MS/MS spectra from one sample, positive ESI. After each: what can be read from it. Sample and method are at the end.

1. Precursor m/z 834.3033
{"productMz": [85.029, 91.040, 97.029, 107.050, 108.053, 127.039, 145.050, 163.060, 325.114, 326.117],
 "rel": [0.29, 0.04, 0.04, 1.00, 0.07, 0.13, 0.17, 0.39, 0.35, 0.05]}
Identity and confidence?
Best ion formula, uncertain: C36H52NO21+. Confidence 0.53. Observed at 639 s.
Peak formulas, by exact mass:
  325.114 C12H21O10+
  163.060 C6H11O5+
  145.050 C6H9O4+
  127.039 C6H7O3+
  107.050 C7H7O+
  97.029 C5H5O2+
  91.040 C3H7O3+
  85.029 C4H5O2+

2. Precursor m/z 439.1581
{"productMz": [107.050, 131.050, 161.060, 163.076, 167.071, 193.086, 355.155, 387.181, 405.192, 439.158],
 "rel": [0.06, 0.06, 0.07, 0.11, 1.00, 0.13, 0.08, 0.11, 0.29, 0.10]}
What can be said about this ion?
Best ion formula, uncertain: C19H28NaO10+. This ion alone may not settle the call. Confidence 0.88. Observed at 640 s.
Peak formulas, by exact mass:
  439.158 C19H28NaO10+ (precursor)
  193.086 C11H13O3+
  167.071 C9H11O3+
  163.076 C10H11O2+
  161.060 C10H9O2+
  131.050 C9H7O+
  107.050 C7H7O+

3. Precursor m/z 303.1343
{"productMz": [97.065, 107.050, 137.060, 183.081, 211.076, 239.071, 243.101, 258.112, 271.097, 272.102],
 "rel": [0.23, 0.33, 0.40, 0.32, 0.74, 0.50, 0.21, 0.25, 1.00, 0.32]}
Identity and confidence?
Ion formula C16H19N2O4+; adduct and structure open. Confidence 0.95. Observed at 640 s.
Peak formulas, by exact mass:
  239.071 C15H11O3+ (CH8N2O lost)
  211.076 C14H11O2+ (C2H8N2O2 lost)
  183.081 C13H11O+
  137.060 C8H9O2+
  107.050 C7H7O+
  97.065 C6H9O+

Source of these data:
Sample origin: Cyrtopodium glutiniferum
MS platform: Q Exactive Plus
Study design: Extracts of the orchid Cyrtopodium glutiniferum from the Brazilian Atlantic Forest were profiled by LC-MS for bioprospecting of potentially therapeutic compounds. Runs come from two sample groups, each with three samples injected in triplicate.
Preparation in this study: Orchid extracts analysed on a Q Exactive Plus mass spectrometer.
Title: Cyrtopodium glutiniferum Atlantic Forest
